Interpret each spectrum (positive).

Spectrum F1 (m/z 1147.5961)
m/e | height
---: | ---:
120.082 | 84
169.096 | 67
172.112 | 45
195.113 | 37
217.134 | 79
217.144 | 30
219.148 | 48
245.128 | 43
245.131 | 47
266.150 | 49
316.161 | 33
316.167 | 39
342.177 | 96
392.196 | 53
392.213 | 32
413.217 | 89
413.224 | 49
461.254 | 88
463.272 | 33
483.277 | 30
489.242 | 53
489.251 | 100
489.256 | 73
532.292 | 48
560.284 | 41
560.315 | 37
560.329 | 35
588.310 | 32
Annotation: [M+H]+ of C64H78N10O10; probably Antamanide, CC1NC(=O)C2CCCN2C(=O)C2CCCN2C(=O)C(C(C)C)NC(=O)C(Cc2ccccc2)NC(=O)C(Cc2ccccc2)NC(=O)C2CCCN2C(=O)C2CCCN2C(=O)C(Cc2ccccc2)NC(=O)C(Cc2ccccc2)NC1=O or a near isomer. Likely class: Carboxylic acids and derivatives. (p = 0.70).
Chance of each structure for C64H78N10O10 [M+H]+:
  Antamanide, CC1NC(=O)C2CCCN2C(=O)C2CCCN2C(=O)C(C(C)C)NC(=O)C(Cc2ccccc2)NC(=O)C(Cc2ccccc2)NC(=O)C2CCCN2C(=O)C2CCCN2C(=O)C(Cc2ccccc2)NC(=O)C(Cc2ccccc2)NC1=O: 0.70
  not listed: 0.30

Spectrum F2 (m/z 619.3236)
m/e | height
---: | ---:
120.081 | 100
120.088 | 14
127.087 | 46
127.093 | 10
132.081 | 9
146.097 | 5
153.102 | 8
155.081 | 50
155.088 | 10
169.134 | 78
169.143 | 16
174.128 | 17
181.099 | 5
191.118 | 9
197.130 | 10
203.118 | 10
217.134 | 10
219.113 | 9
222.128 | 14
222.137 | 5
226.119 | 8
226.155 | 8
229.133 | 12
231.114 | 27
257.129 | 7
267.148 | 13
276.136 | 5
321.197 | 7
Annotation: Ion formula probably C33H43N6O6+. (p = 0.59).
Chance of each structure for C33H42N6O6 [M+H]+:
  CC1NC(=O)C(Cc2ccccc2)NC(=O)C(Cc2ccccc2)NC(=O)C(C(C)C)NC(=O)C2CCCN2C(=O)CNC1=O: 0.15
  not listed: 0.85

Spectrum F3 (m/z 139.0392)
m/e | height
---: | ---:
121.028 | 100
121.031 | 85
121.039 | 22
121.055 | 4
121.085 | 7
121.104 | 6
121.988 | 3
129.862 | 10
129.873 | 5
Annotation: Mass differences fit H2O to 121.028. Likely formula C7H6O3 ([M+H]+, ion C7H7O3+).

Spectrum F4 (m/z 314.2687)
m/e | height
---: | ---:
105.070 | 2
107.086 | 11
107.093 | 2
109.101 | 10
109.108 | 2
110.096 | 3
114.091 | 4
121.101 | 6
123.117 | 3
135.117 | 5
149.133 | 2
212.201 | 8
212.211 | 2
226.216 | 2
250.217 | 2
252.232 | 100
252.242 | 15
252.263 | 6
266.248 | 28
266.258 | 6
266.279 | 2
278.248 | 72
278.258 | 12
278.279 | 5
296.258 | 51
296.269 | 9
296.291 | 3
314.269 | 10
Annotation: Mass differences fit H2O to 296.258, 2 H2O to 278.248. [M+H]+ of C18H35NO3; best candidate, uncertain: Prosopinine, CCC(=O)CCCCCCCCCC1CCC(O)C(CO)N1. (p = 0.50).
Chance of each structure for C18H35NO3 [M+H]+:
  Prosopinine, CCC(=O)CCCCCCCCCC1CCC(O)C(CO)N1: 0.50
  12-[5-hydroxy-6-(hydroxymethyl)piperidin-2-yl]dodecan-2-one, CC(=O)CCCCCCCCCCC1CCC(O)C(CO)N1: 0.12
  12-[5-hydroxy-6-(hydroxymethyl)piperidin-2-yl]dodecan-6-one, CCCCCC(=O)CCCCCCC1CCC(O)C(CO)N1: 0.09
  3-hydroxy-2-hydroxymethyl-6-(8-oxododecyl)piperidine, CCCCC(=O)CCCCCCCC1CCC(O)C(CO)N1: 0.06
  not listed: 0.23

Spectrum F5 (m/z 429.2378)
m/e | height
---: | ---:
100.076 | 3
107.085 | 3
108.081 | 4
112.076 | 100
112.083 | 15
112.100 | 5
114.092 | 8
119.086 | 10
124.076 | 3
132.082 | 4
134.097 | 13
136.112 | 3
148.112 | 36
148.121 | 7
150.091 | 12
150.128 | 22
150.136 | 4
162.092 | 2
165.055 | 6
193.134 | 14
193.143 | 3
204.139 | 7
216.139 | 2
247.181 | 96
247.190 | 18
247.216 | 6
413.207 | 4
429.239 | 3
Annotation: Ion formula probably C24H33N2O5+. (p = 0.54).

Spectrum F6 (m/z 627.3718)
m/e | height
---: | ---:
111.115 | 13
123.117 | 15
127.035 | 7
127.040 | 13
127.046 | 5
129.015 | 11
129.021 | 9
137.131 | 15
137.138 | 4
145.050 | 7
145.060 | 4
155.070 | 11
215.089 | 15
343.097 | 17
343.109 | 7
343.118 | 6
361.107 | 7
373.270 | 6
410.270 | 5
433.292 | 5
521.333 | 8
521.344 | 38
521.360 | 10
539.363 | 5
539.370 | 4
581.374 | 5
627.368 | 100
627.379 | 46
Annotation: Ion formula probably C31H56NaO11+.

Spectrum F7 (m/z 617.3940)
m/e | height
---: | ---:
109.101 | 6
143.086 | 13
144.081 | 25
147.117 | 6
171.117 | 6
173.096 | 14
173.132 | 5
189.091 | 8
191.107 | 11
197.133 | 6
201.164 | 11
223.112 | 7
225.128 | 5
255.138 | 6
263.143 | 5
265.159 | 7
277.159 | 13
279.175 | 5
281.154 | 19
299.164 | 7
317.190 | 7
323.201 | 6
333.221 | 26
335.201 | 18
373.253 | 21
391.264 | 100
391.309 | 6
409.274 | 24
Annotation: Low-mass fragments fit 171.117 C13H15+, 147.117 C11H15+, 144.081 C10H10N+, 143.086 C11H11+, 109.101 C8H13+. Formula: undetermined. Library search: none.

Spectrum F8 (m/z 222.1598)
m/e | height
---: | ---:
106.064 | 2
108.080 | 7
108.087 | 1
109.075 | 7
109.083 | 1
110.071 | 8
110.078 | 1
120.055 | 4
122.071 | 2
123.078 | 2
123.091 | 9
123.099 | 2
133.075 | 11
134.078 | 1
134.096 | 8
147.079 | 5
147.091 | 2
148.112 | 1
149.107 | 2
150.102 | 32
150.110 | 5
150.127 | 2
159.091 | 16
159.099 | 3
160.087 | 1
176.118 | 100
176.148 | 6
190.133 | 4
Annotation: Mass differences fit C2H6O to 176.118. Ion formula probably C12H20N3O+. (p = 0.54).
Chance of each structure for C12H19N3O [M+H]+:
  Alchorneine, C=C(C)C1CN2C=CC(C)(C)N=C2N1OC: 0.20
  not listed: 0.80

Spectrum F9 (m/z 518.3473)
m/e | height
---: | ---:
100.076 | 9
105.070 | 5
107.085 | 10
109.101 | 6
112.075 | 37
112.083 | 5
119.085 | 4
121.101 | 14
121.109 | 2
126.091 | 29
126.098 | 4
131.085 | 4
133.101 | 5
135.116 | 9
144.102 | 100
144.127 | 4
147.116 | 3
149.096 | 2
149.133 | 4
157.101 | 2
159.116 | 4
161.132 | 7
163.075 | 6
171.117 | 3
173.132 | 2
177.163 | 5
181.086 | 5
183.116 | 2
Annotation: Ion formula probably C30H48NO6+. (p = 0.81).
